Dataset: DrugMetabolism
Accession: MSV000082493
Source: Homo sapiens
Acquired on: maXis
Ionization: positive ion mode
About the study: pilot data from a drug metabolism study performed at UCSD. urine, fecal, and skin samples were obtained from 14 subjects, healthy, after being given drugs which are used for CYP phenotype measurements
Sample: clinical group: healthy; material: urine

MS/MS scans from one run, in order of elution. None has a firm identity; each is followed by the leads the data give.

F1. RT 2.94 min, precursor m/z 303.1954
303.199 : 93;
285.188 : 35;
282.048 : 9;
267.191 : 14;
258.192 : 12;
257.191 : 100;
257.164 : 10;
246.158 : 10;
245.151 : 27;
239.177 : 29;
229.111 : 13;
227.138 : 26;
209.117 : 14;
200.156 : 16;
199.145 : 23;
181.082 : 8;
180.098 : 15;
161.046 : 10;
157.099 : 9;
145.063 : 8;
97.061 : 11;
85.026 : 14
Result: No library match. No confident formula. Losses from the precursor: CH2O2 to 257.191, CH2O2 + H2O to 239.177.

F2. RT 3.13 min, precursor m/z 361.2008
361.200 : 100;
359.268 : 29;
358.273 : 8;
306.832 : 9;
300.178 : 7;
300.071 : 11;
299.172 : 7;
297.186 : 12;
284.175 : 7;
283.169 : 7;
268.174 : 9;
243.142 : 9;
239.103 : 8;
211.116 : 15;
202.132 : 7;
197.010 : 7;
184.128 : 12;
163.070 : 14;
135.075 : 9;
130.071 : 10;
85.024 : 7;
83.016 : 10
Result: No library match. No confident formula. Losses from the precursor: CH2O2 + H2O to 297.186.

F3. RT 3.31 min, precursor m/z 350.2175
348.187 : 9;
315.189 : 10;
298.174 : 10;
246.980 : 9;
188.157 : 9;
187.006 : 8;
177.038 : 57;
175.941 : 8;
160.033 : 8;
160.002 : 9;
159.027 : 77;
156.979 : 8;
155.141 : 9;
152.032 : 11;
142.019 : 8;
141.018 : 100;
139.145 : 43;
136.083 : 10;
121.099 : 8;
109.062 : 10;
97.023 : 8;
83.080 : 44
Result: Likely formula C16H28O7 ([M+NH4]+, ion C16H32NO7+). Another ion of the same compound would help confirm this.

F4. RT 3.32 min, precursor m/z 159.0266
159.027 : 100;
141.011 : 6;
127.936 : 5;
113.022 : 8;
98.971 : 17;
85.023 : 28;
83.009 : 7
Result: Assigned ions: 113.022 C3H6NaO3+, 83.009 C2H4NaO2+. Likely formula C4H8O5 ([M+Na]+, ion C4H8NaO5+).

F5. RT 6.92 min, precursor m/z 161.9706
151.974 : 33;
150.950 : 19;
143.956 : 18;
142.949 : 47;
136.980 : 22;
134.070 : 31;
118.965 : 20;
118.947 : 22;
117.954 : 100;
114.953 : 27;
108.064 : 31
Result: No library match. No confident formula. Losses from the precursor: HNCO to 118.965.
